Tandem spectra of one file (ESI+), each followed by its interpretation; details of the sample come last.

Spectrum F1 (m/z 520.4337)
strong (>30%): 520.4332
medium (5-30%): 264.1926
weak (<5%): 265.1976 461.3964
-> Ion C30H59NNaO4+, likely [M+Na]+ of C30H59NO4; structure open. tR 664 s.

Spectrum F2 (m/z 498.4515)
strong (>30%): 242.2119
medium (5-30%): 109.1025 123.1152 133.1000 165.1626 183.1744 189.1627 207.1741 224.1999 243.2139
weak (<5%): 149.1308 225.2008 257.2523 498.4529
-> Best ion formula, uncertain: C30H60NO4+. This ion alone may not settle the call. tR 664 s.

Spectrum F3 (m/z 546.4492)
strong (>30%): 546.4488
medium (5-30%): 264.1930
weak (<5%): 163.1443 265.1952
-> A weak lead: Cer 32:2;O3, C32H61NO4, [M+Na]+. This ion alone may not settle the call. tR 666 s.

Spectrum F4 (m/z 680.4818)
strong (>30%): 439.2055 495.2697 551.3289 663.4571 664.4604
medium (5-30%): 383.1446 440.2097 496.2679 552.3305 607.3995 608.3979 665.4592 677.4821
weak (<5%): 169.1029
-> [M+NH4]+ of C42H63O4P, probably Tris(2,4-di-tert-butylphenyl)phosphate, CC(C)(C)c1ccc(OP(=O)(Oc2ccc(C(C)(C)C)cc2C(C)(C)C)Oc2ccc(C(C)(C)C)cc2C(C)(C)C)c(C(C)(C)C)c1. Class: Organic phosphoric acids and derivatives. tR 683 s.
Structure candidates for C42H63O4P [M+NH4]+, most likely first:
0.84 Tris(2,4-di-tert-butylphenyl)phosphate, CC(C)(C)c1ccc(OP(=O)(Oc2ccc(C(C)(C)C)cc2C(C)(C)C)Oc2ccc(C(C)(C)C)cc2C(C)(C)C)c(C(C)(C)C)c1
0.16 other

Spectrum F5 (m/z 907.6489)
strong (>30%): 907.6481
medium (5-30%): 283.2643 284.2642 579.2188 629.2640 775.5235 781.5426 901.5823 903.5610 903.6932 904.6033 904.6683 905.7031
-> The ion is C50H92NaO12+. This ion alone may not settle the call. tR 722 s.

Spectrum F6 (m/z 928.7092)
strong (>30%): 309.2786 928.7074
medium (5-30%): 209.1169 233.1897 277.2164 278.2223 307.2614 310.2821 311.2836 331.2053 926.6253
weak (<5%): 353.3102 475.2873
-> Best ion formula, uncertain: C52H98NO12+. tR 725 s.
Structure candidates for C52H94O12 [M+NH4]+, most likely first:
0.14 CCCCCCCCC=CCCCCCCCC(=O)OCCOCCOCCOCCOCCOCCOCCOCCOCCOCCOc1ccc(CCCCCCCC)cc1 (in silico)
0.86 other

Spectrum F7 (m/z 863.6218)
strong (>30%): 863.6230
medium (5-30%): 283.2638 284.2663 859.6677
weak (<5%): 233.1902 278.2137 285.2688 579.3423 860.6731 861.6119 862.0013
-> The ion is C48H88NaO11+. This ion alone may not settle the call. tR 727 s.

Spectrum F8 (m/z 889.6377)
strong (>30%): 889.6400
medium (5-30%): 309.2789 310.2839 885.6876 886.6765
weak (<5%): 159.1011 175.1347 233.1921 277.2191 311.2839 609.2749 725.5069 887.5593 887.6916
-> Best ion formula, uncertain: C50H90NaO11+. This ion alone may not settle the call. tR 729 s.

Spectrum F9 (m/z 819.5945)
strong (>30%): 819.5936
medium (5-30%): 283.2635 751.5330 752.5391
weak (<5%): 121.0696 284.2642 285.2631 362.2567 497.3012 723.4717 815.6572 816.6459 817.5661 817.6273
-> [M+Na]+ of C46H84O10; a weak lead is CCCCCCCCCCCCCCCC(=O)OCCOCCOCCOCCOCCOCCOCCOCCOc1ccc(CCCCCCCC)cc1 or something close to it. This ion alone may not settle the call. tR 731 s.

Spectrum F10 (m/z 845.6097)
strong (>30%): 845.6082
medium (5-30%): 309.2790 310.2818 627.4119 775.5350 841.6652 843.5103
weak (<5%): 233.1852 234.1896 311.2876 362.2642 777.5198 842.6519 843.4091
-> Best ion formula, uncertain: C48H86NaO10+. This ion alone may not settle the call. tR 733 s.

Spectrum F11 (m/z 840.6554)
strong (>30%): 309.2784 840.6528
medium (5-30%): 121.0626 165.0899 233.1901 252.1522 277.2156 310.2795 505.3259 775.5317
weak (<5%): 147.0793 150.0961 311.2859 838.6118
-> Assigned ions: 309.2784 C20H37O2+, 277.2156 C18H29O2+, 233.1901 C16H25O+, 165.0899 C10H13O2+. Ion C48H90NO10+, likely [M+NH4]+ of C48H86O10; structure open. tR 733 s.
Structure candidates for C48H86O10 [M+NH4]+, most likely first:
0.22 CCCCCCCCC=CCCCCCCCC(=O)OCCOCCOCCOCCOCCOCCOCCOCCOc1ccc(CCCCCCCC)cc1 (in silico)
0.78 other

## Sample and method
Species: Cyanobacteria
Acquired on: maXis
Project: Cyanobacteria Plate 32 33 34
Accession: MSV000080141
